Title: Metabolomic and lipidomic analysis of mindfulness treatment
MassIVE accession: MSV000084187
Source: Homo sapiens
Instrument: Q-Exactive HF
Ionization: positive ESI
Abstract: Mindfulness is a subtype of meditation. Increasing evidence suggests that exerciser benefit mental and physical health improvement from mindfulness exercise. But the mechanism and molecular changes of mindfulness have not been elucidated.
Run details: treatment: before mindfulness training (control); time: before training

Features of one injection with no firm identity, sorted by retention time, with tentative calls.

MsmsSpectrum(SpectrumId="F1", Precursor=302.1954, RtS=616, Charge="1+", m_z=[102.0915,302.1953,123.1168,81.0702,244.0087,112.0831,81.0023], int=[100,77,29,7,4,4,3], annotation=["C5H12NO+","C15H28NO5+ (precursor)","C9H15+","C6H9+","","",""])
Interpretation: Tentatively CC1(C)CC(OC(=O)CCC(=O)O)CC(C)(C)N1CCO or a related isomer (C15H27NO5, [M+H]+). Estimated probability 0.52.
Chance of each structure for C15H27NO5 [M+H]+: CC1(C)CC(OC(=O)CCC(=O)O)CC(C)(C)N1CCO: 0.38; CC1(C)CC(O)CC(C)(C)N1CCOC(=O)CCC(=O)O: 0.05; CCON1C(C)(C)CC(OC(=O)CCC(=O)O)CC1(C)C: 0.04; CC(O)N1C(C)(C)CC(OC(=O)CCC(=O)O)CC1(C)C: 0.03; none of these: 0.50

MsmsSpectrum(SpectrumId="F2", Precursor=298.0517, RtS=618, Charge="1+", m_z=[177.0324,298.0518,130.0497,122.0269,131.0449,235.0199,85.0400,112.0394,92.0168,145.0605,153.9988,84.0447,151.9833,113.0346,179.0484,195.0255,55.0186,74.0242,120.0115,177.9990,131.9935,99.0554,74.0063,211.0188,160.0059,209.0043,162.0215], int=[100,50,48,27,22,18,12,11,8,7,7,7,6,6,5,5,4,4,4,3,3,3,3,3,2,2,2], annotation=["C5H9N2O3S+","C8H16N3O5S2+ (precursor)","C5H8NO3+","C3H8NO2S+","C4H7N2O3+","C7H11N2O3S2+ (CH5NO2 lost)","C3H5N2O+","C5H6NO2+","C2H6NOS+","C5H9N2O3+","C3H8NO2S2+","C4H6NO+","C3H6NO2S2+","C4H5N2O2+","C5H11N2O3S+","C5H11N2O2S2+","C3H3O+","","","","","","","","","",""])
Interpretation: [M+H]+ of C8H15N3O5S2; probably Cystinylglycine, NC(CSSCC(N)C(=O)NCC(=O)O)C(=O)O or a near isomer. Likely class: Carboxylic acids and derivatives. Estimated probability 0.83.
Chance of each structure for C8H15N3O5S2 [M+H]+: Cystinylglycine, NC(CSSCC(N)C(=O)NCC(=O)O)C(=O)O: 0.83; NCC(=O)NC(CSSCC(N)C(=O)O)C(=O)O: 0.04; none of these: 0.13

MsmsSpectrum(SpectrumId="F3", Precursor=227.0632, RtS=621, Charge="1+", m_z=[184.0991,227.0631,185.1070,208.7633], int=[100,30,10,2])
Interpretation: The ion is C7H12N2NaO5+. Another ion of the same compound would help confirm this. Much of the strong signal is not assigned to this ion.

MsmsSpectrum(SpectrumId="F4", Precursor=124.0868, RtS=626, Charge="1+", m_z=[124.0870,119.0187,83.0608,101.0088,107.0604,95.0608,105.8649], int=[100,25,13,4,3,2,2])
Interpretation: The ion is C6H10N3+. This scan alone may not settle the call.

MsmsSpectrum(SpectrumId="F5", Precursor=249.1074, RtS=632, Charge="1+", m_z=[120.0655,74.0605,84.0448,102.0551,130.0496,231.0965,165.1015,137.1068,221.2009,186.0754,249.1080,56.0501,232.0812,120.0029,151.1222,185.0912,140.0702,189.9770,179.1167,136.0988,204.1740,108.0833,160.0873,73.8746], int=[100,55,44,44,23,21,16,16,15,13,13,11,8,5,5,4,3,3,3,3,2,2,2,2], annotation=["C4H10NO3+ (*NC(C(=O)O)C(C)O)","C3H8NO+","C4H6NO+","C4H8NO2+ (*CCC(N)C(=O)O)","C5H8NO3+ (*C(=O)CCC(N)C(=O)O)","","","C8H13N2+","","C8H12NO4+ (CH5NO2 lost)","C9H17N2O6+ (precursor)","C3H6N+","C9H14NO6+ (NH3 lost)","","","C8H13N2O3+ (CH2O2 + H2O lost)","","","","","","","",""])
Interpretation: [M+H]+ of C9H16N2O6, probably gamma-glutamylthreonine, CC(O)C(NC(=O)CCC(N)C(=O)O)C(=O)O. Likely class: Carboxylic acids and derivatives. Estimated probability 0.76.
Chance of each structure for C9H16N2O6 [M+H]+: gamma-glutamylthreonine, CC(O)C(NC(=O)CCC(N)C(=O)O)C(=O)O: 0.76; none of these: 0.24

MsmsSpectrum(SpectrumId="F6", Precursor=139.0499, RtS=638, Charge="1+", m_z=[121.0397,139.0498,93.0451,95.0605,121.0760,97.0765,72.0208,111.0552,71.0259], int=[100,52,22,13,6,4,4,4,3], annotation=["C6H5N2O+ (H2O lost)","C6H7N2O2+ (precursor)","C5H5N2+ (CH2O2 lost)","C5H7N2+ (CO2 lost)","","","","",""])
Interpretation: [M+H]+ of C6H6N2O2; probably Urocanic acid, O=C(O)C=Cc1cnc[nH]1 or a near isomer. Likely class: Azoles. Estimated probability 0.75.
Chance of each structure for C6H6N2O2 [M+H]+: Urocanic acid, O=C(O)C=Cc1cnc[nH]1: 0.40; none of these: 0.60

MsmsSpectrum(SpectrumId="F7", Precursor=365.1728, RtS=643, Charge="1+", m_z=[365.1732,85.0288,185.0806,83.0495,60.0814,144.1015,130.0856,252.1506], int=[100,92,46,8,7,7,3,2], annotation=["C15H29N2O6S+ (precursor)","C4H5O2+","C9H13O4+","C5H7O+","C3H10N+","C7H14NO2+","",""])
Interpretation: C15H29N2O6S+; most likely C15H28N2O6S as [M+H]+. No structure assigned. Estimated probability 0.73.
Chance of each structure for C15H28N2O6S [M+H]+: CC(SCC(N)C(=O)O)C(C)C(=O)OC(CC(=O)[O-])C[N+](C)(C)C (in silico): 0.12; none of these: 0.88

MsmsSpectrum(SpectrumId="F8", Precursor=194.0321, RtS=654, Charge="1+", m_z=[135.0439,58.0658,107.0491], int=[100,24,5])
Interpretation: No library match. No confident formula. Fragments with one fitting formula: 58.0658 C3H8N+.

MsmsSpectrum(SpectrumId="F9", Precursor=225.1380, RtS=662, Charge="1+", m_z=[225.1382,183.0912,169.0884,207.0128,166.0645,132.0808,184.1114,208.1120,182.0831,64.0555,145.8397,167.0733,210.1137], int=[100,15,12,10,9,3,3,3,2,2,1,1,1], annotation=["C15H17N2+ (precursor)","C12H11N2+ (C3H6 lost)","C12H11N+•","","C12H8N+ (C3H9N lost)","C9H10N+ (C6H7N lost)","C13H14N+ (C2H3N lost)","C15H14N+ (NH3 lost)","C12H10N2+•","","","",""])
Interpretation: C15H17N2+; most likely C15H16N2 as [M+H]+. No structure assigned. Estimated probability 0.87.

MsmsSpectrum(SpectrumId="F10", Precursor=232.1399, RtS=667, Charge="1+", m_z=[70.0657,232.1400,215.1135,173.0917,60.0563,172.1077,112.0872,156.0649,158.0921,198.0876,157.1078,97.0762,115.0864,175.1181,100.0509,152.0815], int=[100,94,29,26,25,18,14,6,5,5,5,5,4,4,2,2], annotation=["C4H8N+","C8H18N5O3+ (precursor)","C8H15N4O3+ (NH3 lost)","C7H13N2O3+ (CH5N3 lost)","","C7H14N3O2+ (CH4N2O lost)","C5H10N3+","","C6H12N3O2+ (C2H6N2O lost)","","C6H13N4O+ (C2H5NO2 lost)","C5H9N2+","","","",""])
Interpretation: Tentatively Gly-Arg, N=C(N)NCCCC(NC(=O)CN)C(=O)O or a related isomer (C8H17N5O3, [M+H]+). Likely class: Carboxylic acids and derivatives. Estimated probability 0.64.
Chance of each structure for C8H17N5O3 [M+H]+: Gly-Arg, N=C(N)NCCCC(NC(=O)CN)C(=O)O: 0.64; Arginylglycine, N=C(N)NCCCC(N)C(=O)NCC(=O)O: 0.03; none of these: 0.33

MsmsSpectrum(SpectrumId="F11", Precursor=111.0917, RtS=674, Charge="1+", m_z=[111.0918,70.0405,70.0657,83.0609,96.0684,82.0530,69.0452,81.0433,64.0450,94.0644,94.0401], int=[100,26,16,11,6,6,1,1,1,1,1], annotation=["C6H11N2+ (precursor)","","C4H8N+ (C2H3N lost)","C4H7N2+ (C2H4 lost)","","","C3H5N2+ (C3H6 lost)","","","C6H8N+ (NH3 lost)",""])
Interpretation: Tentative composition C6H11N2+. Estimated probability 0.80.

MsmsSpectrum(SpectrumId="F12", Precursor=225.1380, RtS=695, Charge="1+", m_z=[225.1381,183.0914,169.0877,166.0648,208.1114,209.9940,132.0806,182.0828,184.1120,123.0028,180.1324], int=[100,13,12,10,5,5,3,2,2,1,1], annotation=["C15H17N2+ (precursor)","C12H11N2+ (C3H6 lost)","C12H11N+•","C12H8N+ (C3H9N lost)","C15H14N+ (NH3 lost)","","C9H10N+ (C6H7N lost)","","C13H14N+ (C2H3N lost)","",""])
Interpretation: C15H17N2+; most likely C15H16N2 as [M+H]+. No structure assigned. Estimated probability 0.87.

MsmsSpectrum(SpectrumId="F13", Precursor=110.0714, RtS=698, Charge="1+", m_z=[110.0713,83.0608,93.0449,82.0654,56.0500,98.0887,50.9002,83.0358], int=[100,48,37,15,7,4,3,3], annotation=["C5H8N3+ (precursor)","C4H7N2+ (HCN lost)","C5H5N2+ (NH3 lost)","","C3H6N+ (C2H2N2 lost)","","",""])
Interpretation: C5H8N3+; most likely C5H7N3 as [M+H]+. No structure assigned. Estimated probability 0.89.
Chance of each structure for C5H7N3 [M+H]+: 2-(1H-imidazol-5-yl)ethenamine, NC=Cc1cnc[nH]1: 0.07; 3,4-diaminopyridine, N=c1cc[nH]cc1N: 0.04; none of these: 0.89

MsmsSpectrum(SpectrumId="F14", Precursor=596.2748, RtS=700, Charge="1+", m_z=[596.2750,536.2411,440.1740,407.2014,341.1068,211.2161,212.0640,578.2649,311.1318,531.3058,323.0995,362.9196,515.5942,547.0026,271.8450,93.1207], int=[100,37,31,22,20,10,9,7,7,6,6,6,5,5,5,5], annotation=["C22H39N9NaO9+ (precursor)","","","","C11H18N4NaO7+","C13H27N2+","","C22H37N9NaO8+ (H2O lost)","","","","","","","",""])
Interpretation: C22H39N9NaO9+; most likely C22H39N9O9 as [M+Na]+. No structure assigned. Likely class: Polypeptides. Another ion of the same compound would help confirm this. Estimated probability 0.92.

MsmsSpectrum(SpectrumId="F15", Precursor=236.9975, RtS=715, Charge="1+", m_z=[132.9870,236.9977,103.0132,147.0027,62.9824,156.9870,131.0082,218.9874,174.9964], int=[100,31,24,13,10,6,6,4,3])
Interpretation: Likely inorganic or metal-containing ion. This scan alone may not settle the call. Estimated probability 0.78.
